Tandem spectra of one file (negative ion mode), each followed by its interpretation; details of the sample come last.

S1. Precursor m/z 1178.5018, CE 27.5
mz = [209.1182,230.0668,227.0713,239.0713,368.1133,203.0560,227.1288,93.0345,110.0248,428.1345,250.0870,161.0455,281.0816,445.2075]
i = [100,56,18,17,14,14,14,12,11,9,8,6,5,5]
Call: Small ions: 110.0248 C5H4NO2-, 93.0345 C6H5O-.

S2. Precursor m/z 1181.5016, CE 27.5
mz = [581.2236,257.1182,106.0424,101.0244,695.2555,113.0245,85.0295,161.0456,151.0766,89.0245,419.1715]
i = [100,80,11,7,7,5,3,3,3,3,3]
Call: Small ions: 113.0245 C5H5O3-, 101.0244 C4H5O3-.

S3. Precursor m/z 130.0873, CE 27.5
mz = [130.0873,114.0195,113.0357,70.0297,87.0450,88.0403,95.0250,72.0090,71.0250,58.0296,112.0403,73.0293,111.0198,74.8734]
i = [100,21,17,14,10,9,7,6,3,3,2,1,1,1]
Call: Composition C6H12NO2-; not identified further.

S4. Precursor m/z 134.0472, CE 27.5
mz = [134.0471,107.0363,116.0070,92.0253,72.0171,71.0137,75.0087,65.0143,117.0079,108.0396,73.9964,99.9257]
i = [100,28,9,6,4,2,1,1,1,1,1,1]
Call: Losses from the precursor: HCN to 107.0363. Small ions: 107.0363 C4H3N4-, 92.0253 C4H2N3-, 75.0087 C2H3O3-, 71.0137 C3H3O2-.

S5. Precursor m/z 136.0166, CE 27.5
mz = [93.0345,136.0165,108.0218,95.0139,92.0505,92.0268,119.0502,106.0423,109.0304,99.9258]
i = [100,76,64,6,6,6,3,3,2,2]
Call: Losses from the precursor: CO to 108.0218. Small ions: 95.0139 C5H3O2-.

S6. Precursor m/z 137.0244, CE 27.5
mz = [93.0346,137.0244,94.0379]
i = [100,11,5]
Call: [M-H]- of C7H6O3; best candidate, uncertain: Salicylic acid, O=C(O)c1ccccc1O. (p = 0.52).
Ranked candidates for C7H6O3 [M-H]-: Salicylic acid, O=C(O)c1ccccc1O (0.52); 4-Hydroxybenzoic acid, O=C(O)c1ccc(O)cc1 (0.18); O=C(O)C1=CC(=CO)C=C1 (0.05); something else (0.25)
Annotated peaks: 93.0346 C6H5O- (loss of CO2); 137.0244 precursor

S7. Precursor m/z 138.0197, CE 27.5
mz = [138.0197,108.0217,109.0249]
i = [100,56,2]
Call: Likely formula C6H5NO3 ([M-H]-, ion C6H4NO3-).

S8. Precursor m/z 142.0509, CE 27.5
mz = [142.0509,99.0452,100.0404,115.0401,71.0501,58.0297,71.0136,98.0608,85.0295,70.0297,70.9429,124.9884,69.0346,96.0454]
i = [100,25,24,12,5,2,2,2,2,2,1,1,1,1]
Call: Ion formula probably C6H8NO3-. The call may need more than this one scan. (p = 0.84).
Ranked candidates for C6H9NO3 [M-H]-: Acetyl-homoserine lactone, CC(=O)NC1CCOC1=O (0.16); N-(2-hydroxyacetyl)-2-methylprop-2-enamide, C=C(C)C(=O)NC(=O)CO (0.03); something else (0.81)
Annotated peaks: 58.0297 C2H4NO- (loss of C4H4O2); 69.0346 C4H5O- (loss of C2H3NO2); 70.0297 C3H4NO- (loss of C3H4O2); 71.0136 C3H3O2- (loss of C3H5NO); 71.0501 C4H7O- (loss of C2HNO2); 85.0295 C4H5O2- (loss of C2H3NO); 96.0454 C5H6NO- (loss of CH2O2); 98.0608 C5H8NO- (loss of CO2); 99.0452 C5H7O2- (loss of HNCO); 100.0404 C4H6NO2- (loss of C2H2O); 115.0401 C5H7O3- (loss of HCN); 142.0509 precursor

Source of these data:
Organism listed for the study: Stemona japonica
MS platform: Q Exactive
Dataset: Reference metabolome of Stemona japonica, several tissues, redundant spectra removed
